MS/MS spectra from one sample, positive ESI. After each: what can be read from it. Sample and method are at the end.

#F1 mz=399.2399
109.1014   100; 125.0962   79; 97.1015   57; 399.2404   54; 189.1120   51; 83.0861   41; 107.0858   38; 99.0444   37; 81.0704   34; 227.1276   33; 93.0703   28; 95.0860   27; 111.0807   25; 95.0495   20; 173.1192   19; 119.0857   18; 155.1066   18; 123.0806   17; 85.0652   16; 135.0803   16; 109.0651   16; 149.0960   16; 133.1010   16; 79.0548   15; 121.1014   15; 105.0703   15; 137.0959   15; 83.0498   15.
C21H35O7+; most likely C21H34O7 as [M+H]+. No structure assigned. (p = 0.70). Observed at 252 s.
Fragment ions: 79.0548 = C6H7+ | 81.0704 = C6H9+ | 83.0498 = C5H7O+ | 83.0861 = C6H11+ | 85.0652 = C5H9O+ | 93.0703 = C7H9+ | 95.0495 = C6H7O+ | 95.0860 = C7H11+ | 97.1015 = C7H13+ | 99.0444 = C5H7O2+ | 105.0703 = C8H9+ | 107.0858 = C8H11+ | 109.0651 = C7H9O+ | 109.1014 = C8H13+ | 111.0807 = C7H11O+ | 119.0857 = C9H11+ | 137.0959 = C9H13O+ | 155.1066 = C9H15O2+ | 189.1120 = C9H17O4+ | 227.1276 = C12H19O4+ | 399.2404 = C21H35O7+ precursor

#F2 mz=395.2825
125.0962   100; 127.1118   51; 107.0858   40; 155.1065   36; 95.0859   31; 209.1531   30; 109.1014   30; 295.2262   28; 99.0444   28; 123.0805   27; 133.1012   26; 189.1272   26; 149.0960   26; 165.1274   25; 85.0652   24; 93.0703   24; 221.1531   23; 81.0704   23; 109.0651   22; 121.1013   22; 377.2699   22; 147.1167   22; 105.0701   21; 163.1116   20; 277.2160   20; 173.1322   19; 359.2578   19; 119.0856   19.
Low-mass fragments fit 173.1322 C13H17+, 165.1274 C11H17O+, 147.1167 C11H15+, 127.1118 C8H15O+, 119.0856 C9H11+, 109.1014 C8H13+, 109.0651 C7H9O+, 107.0858 C8H11+, 105.0701 C8H9+, 99.0444 C5H7O2+, 95.0859 C7H11+, 93.0703 C7H9+, 85.0652 C5H9O+, 81.0704 C6H9+. Ranked ion formulas (unconfirmed): C20H43O5S+ (96% of fragment height). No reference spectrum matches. Observed at 253 s.

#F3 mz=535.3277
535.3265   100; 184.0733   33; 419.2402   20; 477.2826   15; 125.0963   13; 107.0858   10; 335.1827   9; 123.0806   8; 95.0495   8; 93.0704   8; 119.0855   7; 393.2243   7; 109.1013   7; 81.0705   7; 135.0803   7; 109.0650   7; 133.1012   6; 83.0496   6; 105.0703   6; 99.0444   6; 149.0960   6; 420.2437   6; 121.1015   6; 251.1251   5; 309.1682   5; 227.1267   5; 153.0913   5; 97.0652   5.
Low-mass fragments fit 119.0855 C9H11+, 109.1013 C8H13+, 109.0650 C7H9O+, 107.0858 C8H11+, 105.0703 C8H9+, 99.0444 C5H7O2+, 97.0652 C6H9O+, 95.0495 C6H7O+, 93.0704 C7H9+, 83.0496 C5H7O+, 81.0705 C6H9+. Formula: undetermined. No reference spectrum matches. Observed at 254 s.

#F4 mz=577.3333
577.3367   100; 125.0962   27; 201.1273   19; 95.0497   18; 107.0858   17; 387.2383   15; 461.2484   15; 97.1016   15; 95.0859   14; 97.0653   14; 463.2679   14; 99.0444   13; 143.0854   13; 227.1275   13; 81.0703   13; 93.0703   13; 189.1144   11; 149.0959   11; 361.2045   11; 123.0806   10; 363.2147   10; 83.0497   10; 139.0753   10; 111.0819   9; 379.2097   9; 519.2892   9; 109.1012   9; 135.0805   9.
Low-mass fragments fit 143.0854 C11H11+, 109.1012 C8H13+, 107.0858 C8H11+, 99.0444 C5H7O2+, 97.1016 C7H13+, 97.0653 C6H9O+, 95.0859 C7H11+, 95.0497 C6H7O+, 93.0703 C7H9+, 83.0497 C5H7O+, 81.0703 C6H9+. Formula: undetermined. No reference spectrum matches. Observed at 255 s.

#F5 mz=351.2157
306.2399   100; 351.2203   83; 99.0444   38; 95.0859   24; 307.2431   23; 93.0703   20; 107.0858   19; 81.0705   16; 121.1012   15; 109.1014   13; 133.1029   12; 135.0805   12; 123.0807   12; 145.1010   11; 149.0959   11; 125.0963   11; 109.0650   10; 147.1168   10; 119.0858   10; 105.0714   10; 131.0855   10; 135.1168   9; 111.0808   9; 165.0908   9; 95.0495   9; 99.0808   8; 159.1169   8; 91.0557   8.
Low-mass fragments fit 159.1169 C12H15+, 147.1168 C11H15+, 145.1010 C11H13+, 135.1168 C10H15+, 131.0855 C10H11+, 119.0858 C9H11+, 111.0808 C7H11O+, 109.1014 C8H13+, 109.0650 C7H9O+, 107.0858 C8H11+, 99.0808 C6H11O+, 99.0444 C5H7O2+, 95.0859 C7H11+, 95.0495 C6H7O+, 93.0703 C7H9+, 81.0705 C6H9+. Formula: undetermined. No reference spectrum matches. Observed at 255 s.

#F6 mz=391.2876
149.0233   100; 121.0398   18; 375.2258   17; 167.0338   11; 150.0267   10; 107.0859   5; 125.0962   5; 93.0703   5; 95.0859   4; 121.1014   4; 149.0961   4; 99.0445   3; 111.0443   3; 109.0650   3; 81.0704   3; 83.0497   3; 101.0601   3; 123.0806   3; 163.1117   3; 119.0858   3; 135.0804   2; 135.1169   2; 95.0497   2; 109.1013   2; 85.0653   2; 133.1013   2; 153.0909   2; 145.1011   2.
Low-mass fragments fit 107.0859 C8H11+. Ranked ion formulas (unconfirmed): C21H43O4S+ (79% of fragment height). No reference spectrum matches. Observed at 256 s.

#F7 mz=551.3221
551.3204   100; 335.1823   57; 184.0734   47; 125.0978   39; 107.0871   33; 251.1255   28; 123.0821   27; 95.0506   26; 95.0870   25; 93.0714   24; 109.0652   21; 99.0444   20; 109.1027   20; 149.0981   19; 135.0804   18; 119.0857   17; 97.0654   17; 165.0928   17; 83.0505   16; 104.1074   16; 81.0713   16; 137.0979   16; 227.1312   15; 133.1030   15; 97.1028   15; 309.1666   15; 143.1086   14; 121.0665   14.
Low-mass fragments fit 119.0857 C9H11+, 109.0652 C7H9O+, 104.1074 C5H14NO+, 99.0444 C5H7O2+, 97.0654 C6H9O+. Formula: undetermined. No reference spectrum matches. Observed at 256 s.

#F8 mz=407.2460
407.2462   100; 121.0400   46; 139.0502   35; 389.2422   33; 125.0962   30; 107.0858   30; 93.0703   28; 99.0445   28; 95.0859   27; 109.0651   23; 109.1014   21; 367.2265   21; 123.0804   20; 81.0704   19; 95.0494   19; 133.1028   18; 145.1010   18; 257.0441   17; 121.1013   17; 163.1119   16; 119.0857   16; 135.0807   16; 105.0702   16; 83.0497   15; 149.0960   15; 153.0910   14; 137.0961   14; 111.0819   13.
Low-mass fragments fit 163.1119 C11H15O+, 145.1010 C11H13+, 139.0502 C6H7N2O2+, 137.0961 C9H13O+, 119.0857 C9H11+, 109.1014 C8H13+, 109.0651 C7H9O+, 107.0858 C8H11+, 105.0702 C8H9+, 99.0445 C5H7O2+, 95.0859 C7H11+, 95.0494 C6H7O+, 93.0703 C7H9+, 83.0497 C5H7O+, 81.0704 C6H9+. Formula: undetermined. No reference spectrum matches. Observed at 256 s.

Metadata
Source given for the study: environmental samples
Mass spectrometer: Q-Exactive
Preparation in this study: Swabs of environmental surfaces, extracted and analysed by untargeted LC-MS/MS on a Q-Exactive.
Material: environmental swab
Setting: human habitat
Dataset: MS Human Habitat Group 2
